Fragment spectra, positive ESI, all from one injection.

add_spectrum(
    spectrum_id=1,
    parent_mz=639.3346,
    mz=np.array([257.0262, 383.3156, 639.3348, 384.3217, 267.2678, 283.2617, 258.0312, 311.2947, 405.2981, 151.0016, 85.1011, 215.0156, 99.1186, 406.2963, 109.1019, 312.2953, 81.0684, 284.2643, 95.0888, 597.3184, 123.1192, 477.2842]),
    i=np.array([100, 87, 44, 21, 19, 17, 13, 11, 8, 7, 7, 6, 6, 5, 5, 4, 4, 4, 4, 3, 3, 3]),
    ann=["C8H10NaO8+", "C23H43O4+", "C31H52NaO12+ (precursor)", "", "C18H35O+", "", "", "C20H39O2+", "C23H42NaO4+", "", "C6H13+", "C6H8NaO7+", "", "", "C8H13+", "", "", "", "", "", "", ""]
)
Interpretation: Tentatively CCCCCCCCCCCCCCCCCC(=O)OCC(COC(=O)C(OC(C)=O)C(OC(C)=O)C(=O)O)OC(C)=O or a related isomer (C31H52O12, [M+Na]+). Likely class: Carboxylic acids and derivatives. Retention time: 9.5 min.
Chance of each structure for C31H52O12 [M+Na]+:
  CCCCCCCCCCCCCCCCCC(=O)OCC(COC(=O)C(OC(C)=O)C(OC(C)=O)C(=O)O)OC(C)=O: 0.62
  CCCCCCCCCCCCCCCCCC(=O)OCC(COC(C)=O)OC(=O)C(OC(C)=O)C(OC(C)=O)C(=O)O (in silico): 0.03
  other: 0.35

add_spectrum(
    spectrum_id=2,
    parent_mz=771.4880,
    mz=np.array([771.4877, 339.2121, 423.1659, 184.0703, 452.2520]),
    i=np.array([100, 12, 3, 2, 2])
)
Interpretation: Tentative composition C39H72NaO13+. Another ion of the same compound would help confirm this. Retention time: 7.7 min.

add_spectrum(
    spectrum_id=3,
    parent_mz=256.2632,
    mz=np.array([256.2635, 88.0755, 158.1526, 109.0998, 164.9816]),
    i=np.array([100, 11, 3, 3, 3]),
    ann=["C16H34NO+ (precursor)", "C4H10NO+", "", "", ""]
)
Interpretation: C16H34NO+; most likely C16H33NO as [M+H]+. No structure assigned. Retention time: 8.4 min.
Chance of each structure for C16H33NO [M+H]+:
  Palmitamide, CCCCCCCCCCCCCCCC(N)=O: 0.27
  other: 0.73

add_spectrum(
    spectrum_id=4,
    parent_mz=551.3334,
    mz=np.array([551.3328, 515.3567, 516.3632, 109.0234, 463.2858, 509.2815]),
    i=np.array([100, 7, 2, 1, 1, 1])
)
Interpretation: Tentative composition C26H53ClNaO8+. Another ion of the same compound would help confirm this. Retention time: 8.1 min.

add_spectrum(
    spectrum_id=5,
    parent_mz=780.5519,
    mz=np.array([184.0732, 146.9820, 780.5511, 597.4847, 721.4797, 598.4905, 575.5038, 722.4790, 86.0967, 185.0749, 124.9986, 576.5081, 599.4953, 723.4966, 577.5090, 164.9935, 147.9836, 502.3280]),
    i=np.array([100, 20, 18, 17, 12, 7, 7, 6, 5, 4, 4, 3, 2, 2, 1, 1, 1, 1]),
    ann=["", "C2H5NaO4P+", "C42H80NNaO8P+ (precursor)", "", "", "", "C37H67O4+", "", "C5H12N+", "", "", "", "", "", "", "", "", ""]
)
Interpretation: Tentative composition C42H80NNaO8P+. Likely class: Glycerophospholipids. Retention time: 8.3 min.

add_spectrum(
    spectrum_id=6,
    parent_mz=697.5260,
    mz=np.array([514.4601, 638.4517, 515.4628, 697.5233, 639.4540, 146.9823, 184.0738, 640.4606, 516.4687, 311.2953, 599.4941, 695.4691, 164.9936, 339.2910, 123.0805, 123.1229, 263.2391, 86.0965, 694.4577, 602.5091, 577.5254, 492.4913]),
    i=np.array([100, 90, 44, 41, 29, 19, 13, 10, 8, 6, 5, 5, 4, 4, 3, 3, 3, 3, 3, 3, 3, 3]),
    ann=["", "C34H66NNaO6P+ (C3H9N lost)", "", "C37H75N2NaO6P+ (precursor)", "", "C2H5NaO4P+", "", "", "", "", "", "", "", "", "", "", "", "", "", "", "", ""]
)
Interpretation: Lipid SM 32:1;O2 (C37H75N2O6P, [M+Na]+); chains and positions are not fixed. This scan alone may not settle the call. Retention time: 9.7 min.

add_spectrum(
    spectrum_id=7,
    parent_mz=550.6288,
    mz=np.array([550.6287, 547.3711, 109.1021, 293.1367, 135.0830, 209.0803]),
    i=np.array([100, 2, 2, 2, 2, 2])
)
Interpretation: Tentative composition C38H80N+. Retention time: 8.7 min.

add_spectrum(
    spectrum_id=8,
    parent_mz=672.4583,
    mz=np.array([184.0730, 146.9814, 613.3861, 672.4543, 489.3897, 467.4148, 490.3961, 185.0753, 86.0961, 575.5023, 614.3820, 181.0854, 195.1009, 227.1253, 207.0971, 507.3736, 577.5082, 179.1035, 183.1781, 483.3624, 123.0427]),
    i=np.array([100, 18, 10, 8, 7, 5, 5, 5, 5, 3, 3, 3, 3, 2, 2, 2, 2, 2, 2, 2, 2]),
    ann=["", "C2H5NaO4P+", "", "C34H68NNaO8P+ (precursor)", "C29H54NaO4+", "", "", "", "C5H12N+", "", "", "", "", "", "", "", "", "", "", "", ""]
)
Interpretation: Tentative composition C34H68NNaO8P+. Another ion of the same compound would help confirm this. Retention time: 9.6 min.

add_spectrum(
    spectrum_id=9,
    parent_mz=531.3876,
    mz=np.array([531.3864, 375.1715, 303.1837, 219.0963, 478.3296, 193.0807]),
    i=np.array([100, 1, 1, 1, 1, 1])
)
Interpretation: Tentative composition C27H56NaO8+. Another ion of the same compound would help confirm this. Retention time: 8.3 min.

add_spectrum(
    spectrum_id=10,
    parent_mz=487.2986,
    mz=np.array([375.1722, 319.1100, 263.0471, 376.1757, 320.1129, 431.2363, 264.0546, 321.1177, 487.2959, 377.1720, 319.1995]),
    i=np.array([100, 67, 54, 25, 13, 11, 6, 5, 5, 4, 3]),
    ann=["C21H28O4P+", "C17H20O4P+", "C13H12O4P+", "", "", "", "", "", "C29H44O4P+ (precursor)", "", ""]
)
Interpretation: [M+H]+ of C29H43O4P; best candidate, uncertain: CC(C)(C)c1cc2c(c(C(C)(C)C)c1)OP(=O)(O)Oc1c(cc(C(C)(C)C)cc1C(C)(C)C)C2. Likely class: Organic phosphoric acids and derivatives. Retention time: 8.2 min.
Chance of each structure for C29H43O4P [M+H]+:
  CC(C)(C)c1cc2c(c(C(C)(C)C)c1)OP(=O)(O)Oc1c(cc(C(C)(C)C)cc1C(C)(C)C)C2: 0.58
  other: 0.42

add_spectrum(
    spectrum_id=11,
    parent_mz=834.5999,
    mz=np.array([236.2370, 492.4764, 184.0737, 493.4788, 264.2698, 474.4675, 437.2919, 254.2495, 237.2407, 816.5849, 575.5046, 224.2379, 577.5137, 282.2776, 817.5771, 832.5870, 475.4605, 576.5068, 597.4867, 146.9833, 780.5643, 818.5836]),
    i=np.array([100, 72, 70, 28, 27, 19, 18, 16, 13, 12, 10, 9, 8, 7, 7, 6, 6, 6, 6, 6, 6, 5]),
    ann=["C16H30N+", "C32H62NO2+", "C5H15NO4P+", "", "", "C32H60NO+", "C28H39NO3+•", "", "", "", "", "C15H30N+", "", "", "", "", "", "", "C39H65O4+", "C4H4O4P+", "", ""]
)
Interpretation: Probably PC 40:6, C48H84NO8P, as [M+H]+. This scan alone may not settle the call. Retention time: 9.5 min.

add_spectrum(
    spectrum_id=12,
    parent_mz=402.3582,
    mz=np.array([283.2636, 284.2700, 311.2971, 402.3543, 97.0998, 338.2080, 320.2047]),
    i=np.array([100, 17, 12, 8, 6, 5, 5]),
    ann=["C18H35O2+", "", "", "C23H48NO4+ (precursor)", "", "", ""]
)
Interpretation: Tentative composition C23H48NO4+. Retention time: 7.5 min.

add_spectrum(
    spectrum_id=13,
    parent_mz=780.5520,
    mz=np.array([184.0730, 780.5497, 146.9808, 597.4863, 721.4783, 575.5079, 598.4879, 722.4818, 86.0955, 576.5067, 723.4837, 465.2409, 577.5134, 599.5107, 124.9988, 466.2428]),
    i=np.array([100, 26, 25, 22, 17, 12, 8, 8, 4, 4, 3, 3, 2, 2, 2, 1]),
    ann=["", "C42H80NNaO8P+ (precursor)", "C2H5NaO4P+", "", "C39H71NaO8P+ (C3H9N lost)", "", "", "", "C5H12N+", "", "", "", "", "", "", ""]
)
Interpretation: Tentative composition C42H80NNaO8P+. Likely class: Glycerophospholipids. Retention time: 7.8 min.

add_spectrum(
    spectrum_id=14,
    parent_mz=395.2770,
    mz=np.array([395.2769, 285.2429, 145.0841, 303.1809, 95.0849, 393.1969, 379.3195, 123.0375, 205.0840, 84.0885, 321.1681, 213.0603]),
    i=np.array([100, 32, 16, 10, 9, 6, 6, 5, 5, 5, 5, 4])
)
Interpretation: Tentative composition C21H40NaO5+. Another ion of the same compound would help confirm this. Retention time: 9.0 min.

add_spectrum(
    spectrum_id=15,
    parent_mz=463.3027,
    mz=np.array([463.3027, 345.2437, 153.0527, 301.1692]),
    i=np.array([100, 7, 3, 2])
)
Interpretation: The ion is C25H44NaO6+. Another ion of the same compound would help confirm this. Retention time: 7.7 min.

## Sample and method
Source given for the study: food metagenome
Mass spectrometer: maXis
Sample: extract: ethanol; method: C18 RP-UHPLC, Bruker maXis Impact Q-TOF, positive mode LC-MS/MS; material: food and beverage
Data set: Global Foodomics dataset 3500
Tags: food
